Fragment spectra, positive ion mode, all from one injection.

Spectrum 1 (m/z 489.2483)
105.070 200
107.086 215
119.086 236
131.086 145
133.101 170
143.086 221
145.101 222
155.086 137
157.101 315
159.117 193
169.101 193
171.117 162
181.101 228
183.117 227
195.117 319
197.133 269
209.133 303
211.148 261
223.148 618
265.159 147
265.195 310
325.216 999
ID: Best ion formula, uncertain: C27H37O8+. Collision energy 27.5.
Peak formulas, by exact mass: 325.216 = C22H29O2+; 265.195 = C20H25+; 265.159 = C19H21O+; 223.148 = C17H19+; 211.148 = C16H19+; 209.133 = C16H17+; 197.133 = C15H17+; 195.117 = C15H15+; 183.117 = C14H15+; 181.101 = C14H13+; 171.117 = C13H15+; 169.101 = C13H13+; 159.117 = C12H15+; 157.101 = C12H13+; 155.086 = C12H11+; 145.101 = C11H13+; 143.086 = C11H11+; 133.101 = C10H13+; 131.086 = C10H11+; 119.086 = C9H11+; 107.086 = C8H11+; 105.070 = C8H9+

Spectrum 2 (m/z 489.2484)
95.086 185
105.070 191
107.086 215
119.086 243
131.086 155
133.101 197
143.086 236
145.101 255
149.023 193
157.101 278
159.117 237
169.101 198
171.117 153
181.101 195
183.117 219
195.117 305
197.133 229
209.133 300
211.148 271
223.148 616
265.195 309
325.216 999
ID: Best ion formula, uncertain: C27H37O8+. Collision energy 27.5.
Peak formulas, by exact mass: 325.216 = C22H29O2+; 265.195 = C20H25+; 223.148 = C17H19+; 211.148 = C16H19+; 209.133 = C16H17+; 197.133 = C15H17+; 195.117 = C15H15+; 183.117 = C14H15+; 181.101 = C14H13+; 171.117 = C13H15+; 169.101 = C13H13+; 159.117 = C12H15+; 157.101 = C12H13+; 149.023 = C8H5O3+; 145.101 = C11H13+; 143.086 = C11H11+; 133.101 = C10H13+; 131.086 = C10H11+; 119.086 = C9H11+; 107.086 = C8H11+; 105.070 = C8H9+; 95.086 = C7H11+

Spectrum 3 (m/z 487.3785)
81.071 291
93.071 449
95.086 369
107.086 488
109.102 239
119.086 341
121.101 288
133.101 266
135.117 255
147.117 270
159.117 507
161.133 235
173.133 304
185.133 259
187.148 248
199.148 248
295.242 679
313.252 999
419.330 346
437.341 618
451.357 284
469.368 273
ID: Composition C31H51O4+; not identified further. Collision energy 27.5.
Peak formulas, by exact mass: 469.368 = C31H49O3+ loss of H2O; 451.357 = C31H47O2+ loss of 2 H2O; 437.341 = C30H45O2+ loss of CH6O2; 295.242 = C22H31+; 199.148 = C15H19+; 187.148 = C14H19+; 185.133 = C14H17+; 173.133 = C13H17+; 161.133 = C12H17+; 159.117 = C12H15+; 147.117 = C11H15+; 135.117 = C10H15+; 133.101 = C10H13+; 121.101 = C9H13+; 119.086 = C9H11+; 109.102 = C8H13+; 107.086 = C8H11+; 95.086 = C7H11+; 93.071 = C7H9+; 81.071 = C6H9+

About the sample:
Study organism: Melia azedarach
Instrument: Q Exactive
Project: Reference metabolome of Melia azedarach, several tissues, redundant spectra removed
